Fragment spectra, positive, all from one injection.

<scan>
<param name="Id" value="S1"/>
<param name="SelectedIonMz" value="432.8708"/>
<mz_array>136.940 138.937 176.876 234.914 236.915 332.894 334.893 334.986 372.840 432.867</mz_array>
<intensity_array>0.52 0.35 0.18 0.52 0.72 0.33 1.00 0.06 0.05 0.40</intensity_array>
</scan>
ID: Reads as inorganic or metal-containing ion. Confidence 0.80. Retention time: 27 s.

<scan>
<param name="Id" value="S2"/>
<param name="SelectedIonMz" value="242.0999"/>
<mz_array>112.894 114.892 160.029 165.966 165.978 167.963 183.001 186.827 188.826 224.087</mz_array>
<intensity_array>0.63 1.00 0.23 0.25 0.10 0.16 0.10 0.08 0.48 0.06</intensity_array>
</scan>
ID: The ion is C9H17NNaO5+. This ion alone may not settle the call. Retention time: 23 s.

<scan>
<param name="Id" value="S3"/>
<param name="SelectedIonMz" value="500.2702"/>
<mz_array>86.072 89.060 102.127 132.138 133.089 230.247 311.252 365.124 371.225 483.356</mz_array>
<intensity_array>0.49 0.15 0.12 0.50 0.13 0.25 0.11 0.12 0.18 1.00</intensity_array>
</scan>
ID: Precursor loses C5H7NO3 to 371.225. Small ions: 132.138 C7H18NO+, 102.127 C6H16N+, 89.060 C4H9O2+. No formula scored well. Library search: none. Retention time: 49 s.

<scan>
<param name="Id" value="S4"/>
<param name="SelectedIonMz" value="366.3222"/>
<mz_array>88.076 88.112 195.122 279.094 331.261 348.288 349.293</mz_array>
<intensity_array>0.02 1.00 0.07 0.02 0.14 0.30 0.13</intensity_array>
<ion>"" "" "C8H19O5+" "" "" "" ""</ion>
</scan>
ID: Tentative composition C19H44NO5+. Confidence 0.55. Retention time: 89 s.

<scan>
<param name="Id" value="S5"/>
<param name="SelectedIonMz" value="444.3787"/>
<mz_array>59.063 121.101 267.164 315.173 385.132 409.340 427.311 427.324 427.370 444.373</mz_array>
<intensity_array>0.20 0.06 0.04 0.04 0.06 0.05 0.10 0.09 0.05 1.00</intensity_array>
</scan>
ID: Precursor loses H2O + NH3 to 409.340. Small ions: 121.101 C9H13+. No formula scored well. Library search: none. Retention time: 94 s.

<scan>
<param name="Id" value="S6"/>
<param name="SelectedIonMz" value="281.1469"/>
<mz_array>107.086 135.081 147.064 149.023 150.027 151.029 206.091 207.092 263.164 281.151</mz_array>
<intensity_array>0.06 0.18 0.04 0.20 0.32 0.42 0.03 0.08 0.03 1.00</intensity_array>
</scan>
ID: Small ions: 107.086 C8H11+. No formula scored well. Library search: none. Retention time: 32 s.

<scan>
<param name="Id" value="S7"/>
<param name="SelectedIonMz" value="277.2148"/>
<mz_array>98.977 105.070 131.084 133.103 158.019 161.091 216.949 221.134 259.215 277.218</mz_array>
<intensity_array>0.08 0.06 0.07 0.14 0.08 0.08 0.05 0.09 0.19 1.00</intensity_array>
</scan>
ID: Small ions: 105.070 C8H9+. No formula scored well. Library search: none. Retention time: 104 s.

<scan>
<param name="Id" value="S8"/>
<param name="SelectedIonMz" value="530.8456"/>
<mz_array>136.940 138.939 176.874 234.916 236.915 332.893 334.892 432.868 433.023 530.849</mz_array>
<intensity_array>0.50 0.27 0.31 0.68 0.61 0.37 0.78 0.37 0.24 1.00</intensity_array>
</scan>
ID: Reads as inorganic or metal-containing ion. Confidence 0.80. Retention time: 28 s.

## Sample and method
Organism: Homo sapiens
Medium: delipidated serum DMEM
Material: cells
Method: positive mode QTOF
Treatment: BSA-oleic acid
Genotype: TM6SF2 wild type overexpression
Dose: 200 uM
Strain: HuH-7_Lok
Time: 24 hours
Dataset: Metabolomics Workbench ST000680 - GNPS - Functional genomics study on Non Alcoholic fatty liver disease (NAFLD) - part III
Tags: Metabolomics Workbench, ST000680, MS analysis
